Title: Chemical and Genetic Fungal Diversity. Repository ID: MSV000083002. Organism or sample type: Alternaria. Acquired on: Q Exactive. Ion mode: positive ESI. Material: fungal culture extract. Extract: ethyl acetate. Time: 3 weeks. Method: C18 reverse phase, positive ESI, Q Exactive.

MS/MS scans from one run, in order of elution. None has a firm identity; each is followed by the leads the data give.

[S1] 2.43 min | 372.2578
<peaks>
57.0700[4.9] C4H9+
71.0855[9.3] C5H11+
89.0594[100.0] C4H9O2+
101.0594[19.1] C5H9O2+
111.0435[12.6] C6H7O2+
129.0543[29.2] C6H9O3+
133.0855[85.2] C6H13O3+
147.0647[29.2] C6H11O4+
177.1118[20.7] C8H17O4+ loss of C8H21NO4
204.9937[3.3]
327.1991[75.7]
328.2037[8.4]
355.1862[6.1]
372.2585[5.9] C16H38NO8+ (precursor)
</peaks>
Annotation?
C16H38NO8+; most likely C16H34O8 as [M+NH4]+. No structure assigned. This scan alone may not settle the call. Estimated probability 0.85.
Candidates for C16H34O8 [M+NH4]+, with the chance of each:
  CCOCCOCCOCCOCCOCCOCCOCCO: 16%
  none of these: 84%

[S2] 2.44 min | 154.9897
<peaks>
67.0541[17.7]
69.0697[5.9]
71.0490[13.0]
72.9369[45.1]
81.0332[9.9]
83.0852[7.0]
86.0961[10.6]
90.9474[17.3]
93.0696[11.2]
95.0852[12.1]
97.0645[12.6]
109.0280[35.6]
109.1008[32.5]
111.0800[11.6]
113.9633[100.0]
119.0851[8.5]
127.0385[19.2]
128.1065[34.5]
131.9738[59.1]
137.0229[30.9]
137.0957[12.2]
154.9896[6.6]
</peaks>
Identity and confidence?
Likely iron adduct ion: FeC4H7N2O+. Estimated probability 0.93.

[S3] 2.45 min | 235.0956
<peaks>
129.0696[5.0] C10H9+ loss of C3H6O4
133.0649[4.2] C9H9O+ loss of C4H6O3
161.0955[16.9] C11H13O+ loss of C2H2O3
165.0539[13.1] C9H9O3+ loss of C4H6O
174.0668[10.3] C11H10O2+•
175.0746[32.3] C11H11O2+ loss of C2H4O2
175.1105[4.5]
185.0591[15.3] C12H9O2+ loss of CH6O2
188.0698[10.9]
189.0541[33.1] C11H9O3+ loss of C2H6O
189.0901[39.5] C12H13O2+ loss of CH2O2
190.0836[9.3]
191.0697[32.7] C11H11O3+ loss of C2H4O
193.0488[15.6] C10H9O4+ loss of C3H6
193.1378[5.3]
199.0749[4.1] C13H11O2+ loss of 2 H2O
207.0640[12.5] C11H11O4+ loss of C2H4
216.1013[23.8]
217.0496[51.0]
217.0849[100.0] C13H13O3+ loss of H2O
218.0887[8.3]
235.0950[77.1] C13H15O4+ (precursor)
</peaks>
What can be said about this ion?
C13H15O4+; most likely C13H14O4 as [M+H]+. No structure assigned. Estimated probability 0.82.

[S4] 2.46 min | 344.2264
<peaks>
81.0331[15.8] C5H5O+
89.0594[100.0] C4H9O2+
109.0279[10.7] C6H5O2+
109.1009[6.6] C8H13+
123.0438[5.5] C7H7O2+
127.0385[5.7] C6H7O3+
133.0855[50.8] C6H13O3+
137.0227[7.6] C7H5O3+
155.0333[19.1] C7H7O4+ loss of C7H27NO4
177.1117[12.4] C8H17O4+ loss of C6H17NO4
283.0569[6.3]
327.0463[32.5]
327.2007[20.0] C14H31O8+ loss of NH3
</peaks>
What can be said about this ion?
[M+NH4]+ of C14H30O8, probably heptaethylene glycol, OCCOCCOCCOCCOCCOCCOCCO. Estimated probability 0.88.
Candidates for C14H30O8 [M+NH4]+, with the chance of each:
  heptaethylene glycol, OCCOCCOCCOCCOCCOCCOCCO: 88%
  none of these: 12%

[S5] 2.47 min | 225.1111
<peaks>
93.0696[5.9] C7H9+ loss of C5H8O4
113.9633[6.5]
121.0643[10.3] C8H9O+ loss of C4H8O3
125.0705[33.9]
126.0545[7.2]
133.0644[22.4] C9H9O+ loss of C3H8O3
135.0436[100.0] C8H7O2+ loss of C4H10O2
145.0643[6.1] C10H9O+ loss of C2H8O3
147.0800[7.4] C10H11O+ loss of C2H6O3
161.0952[13.6] C11H13O+ loss of CH2O2 + H2O
162.0068[7.2]
163.0721[38.3]
164.0697[11.7]
165.0540[6.2] C9H9O3+ loss of C3H8O
165.0899[11.6] C10H13O2+ loss of C2H4O2
171.0799[11.3] C12H11O+ loss of 3 H2O
179.1186[9.0]
184.0598[6.0]
184.0958[13.1]
189.0894[8.1]
207.1122[15.7]
208.0592[12.6]
</peaks>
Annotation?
The ion is C12H17O4+. This scan alone may not settle the call. Estimated probability 0.97.

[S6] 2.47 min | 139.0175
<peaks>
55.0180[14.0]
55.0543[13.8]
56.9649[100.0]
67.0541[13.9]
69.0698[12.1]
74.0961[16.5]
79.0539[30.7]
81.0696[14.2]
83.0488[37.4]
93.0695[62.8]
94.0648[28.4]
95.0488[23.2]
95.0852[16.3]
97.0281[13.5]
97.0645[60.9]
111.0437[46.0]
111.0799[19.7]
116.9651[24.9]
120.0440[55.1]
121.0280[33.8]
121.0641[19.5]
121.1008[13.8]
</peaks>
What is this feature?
Low-mass fragments fit 55.0543 C4H7+. No formula scored well. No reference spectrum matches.

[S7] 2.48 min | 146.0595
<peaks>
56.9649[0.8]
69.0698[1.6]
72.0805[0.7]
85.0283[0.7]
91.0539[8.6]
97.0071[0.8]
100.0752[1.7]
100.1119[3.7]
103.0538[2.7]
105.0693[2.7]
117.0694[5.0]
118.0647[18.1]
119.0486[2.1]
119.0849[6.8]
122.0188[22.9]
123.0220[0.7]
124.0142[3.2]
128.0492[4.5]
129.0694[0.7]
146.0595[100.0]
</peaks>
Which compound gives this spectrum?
Best ion formula, uncertain: C9H8NO+.

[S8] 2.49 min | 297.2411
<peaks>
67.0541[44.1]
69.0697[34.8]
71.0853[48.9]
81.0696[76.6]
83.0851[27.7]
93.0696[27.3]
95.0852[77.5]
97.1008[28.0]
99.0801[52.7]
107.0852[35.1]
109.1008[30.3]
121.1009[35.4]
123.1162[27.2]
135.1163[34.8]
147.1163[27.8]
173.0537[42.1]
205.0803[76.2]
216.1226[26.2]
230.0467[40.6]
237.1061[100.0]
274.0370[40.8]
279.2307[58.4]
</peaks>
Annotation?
Precursor loses H2O to 279.2307. Low-mass fragments fit 135.1163 C10H15+, 123.1162 C9H15+, 109.1008 C8H13+, 107.0852 C8H11+, 99.0801 C6H11O+, 97.1008 C7H13+, 95.0852 C7H11+, 93.0696 C7H9+, 83.0851 C6H11+, 81.0696 C6H9+, 71.0853 C5H11+, 69.0697 C5H9+, 67.0541 C5H7+. No formula scored well. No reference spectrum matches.

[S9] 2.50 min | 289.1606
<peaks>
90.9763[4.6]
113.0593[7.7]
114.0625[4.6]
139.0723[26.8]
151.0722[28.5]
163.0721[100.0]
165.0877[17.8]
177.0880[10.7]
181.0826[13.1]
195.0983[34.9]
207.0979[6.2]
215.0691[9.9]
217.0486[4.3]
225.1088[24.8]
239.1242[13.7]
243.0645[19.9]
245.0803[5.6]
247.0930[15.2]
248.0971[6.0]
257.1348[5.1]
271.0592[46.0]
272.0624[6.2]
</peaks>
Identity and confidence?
C10H21N6O4+; most likely C10H20N6O4 as [M+H]+. No structure assigned.

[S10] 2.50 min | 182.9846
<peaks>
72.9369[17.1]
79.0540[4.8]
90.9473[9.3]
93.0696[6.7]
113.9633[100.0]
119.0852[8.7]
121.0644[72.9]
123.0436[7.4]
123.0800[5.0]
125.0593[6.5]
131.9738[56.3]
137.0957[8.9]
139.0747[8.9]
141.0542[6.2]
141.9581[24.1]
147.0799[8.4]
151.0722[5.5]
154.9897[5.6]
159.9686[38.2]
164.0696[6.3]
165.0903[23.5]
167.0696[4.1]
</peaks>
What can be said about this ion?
Likely iron adduct ion: FeC5H7N2O2+. This scan alone may not settle the call. Estimated probability 0.92.

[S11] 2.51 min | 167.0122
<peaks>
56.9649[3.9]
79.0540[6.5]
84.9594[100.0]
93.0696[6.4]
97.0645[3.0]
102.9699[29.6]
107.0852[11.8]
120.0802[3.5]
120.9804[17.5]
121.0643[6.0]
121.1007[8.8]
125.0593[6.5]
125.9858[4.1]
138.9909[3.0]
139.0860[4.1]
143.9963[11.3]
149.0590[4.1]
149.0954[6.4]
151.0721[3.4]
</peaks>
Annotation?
Reads as inorganic or metal-containing ion. Estimated probability 0.80.

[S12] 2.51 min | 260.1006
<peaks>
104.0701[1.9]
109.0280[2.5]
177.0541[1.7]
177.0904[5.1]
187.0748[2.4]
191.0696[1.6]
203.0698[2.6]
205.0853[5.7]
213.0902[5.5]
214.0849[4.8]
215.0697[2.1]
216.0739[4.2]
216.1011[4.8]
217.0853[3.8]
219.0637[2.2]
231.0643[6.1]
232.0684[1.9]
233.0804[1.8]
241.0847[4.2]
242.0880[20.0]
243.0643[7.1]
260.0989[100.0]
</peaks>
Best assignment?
Best ion formula, uncertain: C11H15N3NaO3+. Another ion of the same compound would help confirm this.

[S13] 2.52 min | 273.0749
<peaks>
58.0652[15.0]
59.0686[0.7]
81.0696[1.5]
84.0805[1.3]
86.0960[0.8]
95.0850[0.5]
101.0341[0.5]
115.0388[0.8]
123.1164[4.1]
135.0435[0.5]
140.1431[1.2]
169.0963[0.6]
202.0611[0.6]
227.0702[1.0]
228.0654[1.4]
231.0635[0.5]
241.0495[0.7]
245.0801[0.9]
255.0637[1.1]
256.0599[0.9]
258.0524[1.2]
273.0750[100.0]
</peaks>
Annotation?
Best ion formula, uncertain: C15H13O5+.

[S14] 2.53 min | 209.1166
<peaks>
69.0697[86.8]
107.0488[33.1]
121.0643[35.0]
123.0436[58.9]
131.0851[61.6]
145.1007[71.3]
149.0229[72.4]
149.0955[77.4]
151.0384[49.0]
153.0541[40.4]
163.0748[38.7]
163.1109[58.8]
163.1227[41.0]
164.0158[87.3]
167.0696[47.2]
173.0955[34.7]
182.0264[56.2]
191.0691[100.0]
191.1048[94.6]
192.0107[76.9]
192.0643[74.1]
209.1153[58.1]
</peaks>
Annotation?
Precursor loses C3H6 to 167.0696, CH2O2 to 163.1109, C2H4O2 to 149.0955, CH2O2 + H2O to 145.1007. Low-mass fragments fit 163.1227 C10H15N2+, 153.0541 C8H9O3+, 149.0955 C10H13O+, 145.1007 C11H13+, 131.0851 C10H11+, 123.0436 C7H7O2+, 121.0643 C8H9O+, 107.0488 C7H7O+, 69.0697 C5H9+. No formula scored well. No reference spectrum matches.

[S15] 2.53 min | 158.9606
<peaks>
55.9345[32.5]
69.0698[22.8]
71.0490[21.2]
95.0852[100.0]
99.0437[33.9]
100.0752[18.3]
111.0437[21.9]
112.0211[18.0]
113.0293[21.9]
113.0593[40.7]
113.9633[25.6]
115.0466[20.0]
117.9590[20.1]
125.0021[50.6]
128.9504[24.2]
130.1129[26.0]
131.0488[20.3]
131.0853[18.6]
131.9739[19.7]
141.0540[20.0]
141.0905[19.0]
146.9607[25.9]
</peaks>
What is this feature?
Likely iron adduct ion: FeC3H5NO3+. Estimated probability 0.97.

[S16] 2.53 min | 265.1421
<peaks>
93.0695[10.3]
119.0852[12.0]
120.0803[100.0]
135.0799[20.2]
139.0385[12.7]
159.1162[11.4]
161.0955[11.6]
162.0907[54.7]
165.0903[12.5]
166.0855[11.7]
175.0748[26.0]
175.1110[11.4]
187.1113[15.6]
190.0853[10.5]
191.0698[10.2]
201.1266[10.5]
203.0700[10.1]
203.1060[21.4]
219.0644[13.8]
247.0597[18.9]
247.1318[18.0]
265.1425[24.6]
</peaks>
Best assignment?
Precursor loses H2O to 247.1318, CH2O2 + H2O to 201.1266, C6H10O4 to 119.0852. Low-mass fragments fit 159.1162 C12H15+, 139.0385 C7H7O3+, 135.0799 C9H11O+, 120.0803 C8H10N+, 119.0852 C9H11+, 93.0695 C7H9+. No formula scored well. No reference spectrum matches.

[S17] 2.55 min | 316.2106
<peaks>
57.0700[2.9] C4H9+
62.0601[4.2] C2H8NO+
76.0755[5.7] C3H10NO+
81.0696[8.9] C6H9+
84.0806[4.6] C5H10N+
86.0961[3.1] C5H12N+
95.0851[3.0] C7H11+
102.0910[70.8] C5H12NO+
115.0384[2.7]
116.1066[37.6] C6H14NO+
123.1164[38.0] C9H15+ loss of C7H15NO5
128.1065[2.9] C7H14NO+ loss of C9H16O4
143.0939[5.8]
176.0911[3.3] C7H14NO4+ loss of C9H16O
193.1376[5.6]
213.0777[6.4]
216.1225[10.8] C10H18NO4+ loss of C6H12O
246.1317[2.9]
268.0957[5.9]
273.0737[7.0]
299.0515[13.6]
316.2104[100.0] C16H30NO5+ (precursor)
</peaks>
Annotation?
Tentatively COC(=O)CCC(=O)OCCN1C(C)(C)CC(O)CC1(C)C or a related isomer (C16H29NO5, [M+H]+). Estimated probability 0.52.
Candidates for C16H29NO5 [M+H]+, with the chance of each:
  COC(=O)CCC(=O)OCCN1C(C)(C)CC(O)CC1(C)C: 20%
  C=C(CC(=O)OC)OOCCN1C(C)(C)CC(O)CC1(C)C: 6%
  COC(=O)CCC(=O)OCCN1C(C)(C)CCC(O)C1(C)C: 5%
  COC(=O)CCC(=O)OC1CC(C)(C)N(CCO)C(C)(C)C1 (in silico): 3%
  none of these: 66%

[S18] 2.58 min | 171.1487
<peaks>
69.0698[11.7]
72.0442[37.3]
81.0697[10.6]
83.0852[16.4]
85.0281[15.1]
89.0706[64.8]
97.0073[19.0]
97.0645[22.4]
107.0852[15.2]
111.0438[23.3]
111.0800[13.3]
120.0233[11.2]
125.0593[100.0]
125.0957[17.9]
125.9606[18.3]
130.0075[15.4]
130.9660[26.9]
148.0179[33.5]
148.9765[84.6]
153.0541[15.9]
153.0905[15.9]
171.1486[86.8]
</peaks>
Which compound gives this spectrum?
Best ion formula, uncertain: C9H19N2O+. Some main peaks are unassigned, so the spectrum may be mixed.

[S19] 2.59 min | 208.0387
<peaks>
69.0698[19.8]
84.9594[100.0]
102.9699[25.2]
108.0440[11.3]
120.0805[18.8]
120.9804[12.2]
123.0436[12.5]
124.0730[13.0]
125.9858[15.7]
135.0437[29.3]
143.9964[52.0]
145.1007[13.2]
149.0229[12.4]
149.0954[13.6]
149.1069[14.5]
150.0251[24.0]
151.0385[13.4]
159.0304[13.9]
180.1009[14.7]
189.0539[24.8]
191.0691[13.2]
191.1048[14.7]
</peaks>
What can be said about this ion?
Likely calcium adduct ion: CaC7H10N3O2+. This scan alone may not settle the call. Estimated probability 0.79.

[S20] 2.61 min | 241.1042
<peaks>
93.0698[3.2] C7H9+ loss of C3H9NaO5
95.0852[2.7] C7H11+ loss of C3H7NaO5
107.0852[3.5] C8H11+ loss of C2H7NaO5
117.0695[3.3] C9H9+ loss of CH9NaO5
135.0802[5.1] C9H11O+ loss of CH7NaO4
159.9684[3.2]
163.0749[4.3] C10H11O2+ loss of H7NaO3
165.0898[2.7] C10H13O2+ loss of H5NaO3
167.0700[2.8] C9H11O3+ loss of CH7NaO2
177.0901[4.3]
177.9789[4.1]
181.0852[12.0] C10H13O3+ loss of H5NaO2
182.0266[7.6]
182.0444[4.9]
195.0996[3.6] C9H16NaO3+ loss of CH2O2
198.1118[3.5]
199.1151[12.7]
200.0679[4.8]
205.0855[3.7]
223.0954[4.0]
223.1299[2.9]
241.1049[100.0] C10H18NaO5+ (precursor)
</peaks>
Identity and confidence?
Best ion formula, uncertain: C10H18NaO5+. Another ion of the same compound would help confirm this. Estimated probability 0.74.

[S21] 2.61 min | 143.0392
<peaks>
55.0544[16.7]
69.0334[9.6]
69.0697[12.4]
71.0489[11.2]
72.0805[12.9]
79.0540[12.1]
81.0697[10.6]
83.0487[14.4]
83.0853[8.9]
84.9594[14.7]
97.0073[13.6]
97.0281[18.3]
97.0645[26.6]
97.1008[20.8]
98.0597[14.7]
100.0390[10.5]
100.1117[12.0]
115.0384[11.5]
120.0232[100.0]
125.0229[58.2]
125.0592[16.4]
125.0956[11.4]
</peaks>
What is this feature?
Low-mass fragments fit 98.0597 C5H8NO+, 97.0645 C6H9O+, 83.0487 C5H7O+, 81.0697 C6H9+, 79.0540 C6H7+, 71.0489 C4H7O+, 69.0697 C5H9+, 69.0334 C4H5O+, 55.0544 C4H7+. No formula scored well. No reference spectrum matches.

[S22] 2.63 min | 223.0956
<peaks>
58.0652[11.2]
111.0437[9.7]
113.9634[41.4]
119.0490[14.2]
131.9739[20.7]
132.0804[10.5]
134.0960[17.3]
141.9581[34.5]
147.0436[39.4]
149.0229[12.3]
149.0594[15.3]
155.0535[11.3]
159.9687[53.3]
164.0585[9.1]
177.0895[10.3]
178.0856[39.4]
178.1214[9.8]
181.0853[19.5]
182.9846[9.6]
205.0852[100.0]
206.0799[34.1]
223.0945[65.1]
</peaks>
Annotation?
C12H15O4+; most likely C12H14O4 as [M+H]+. No structure assigned.
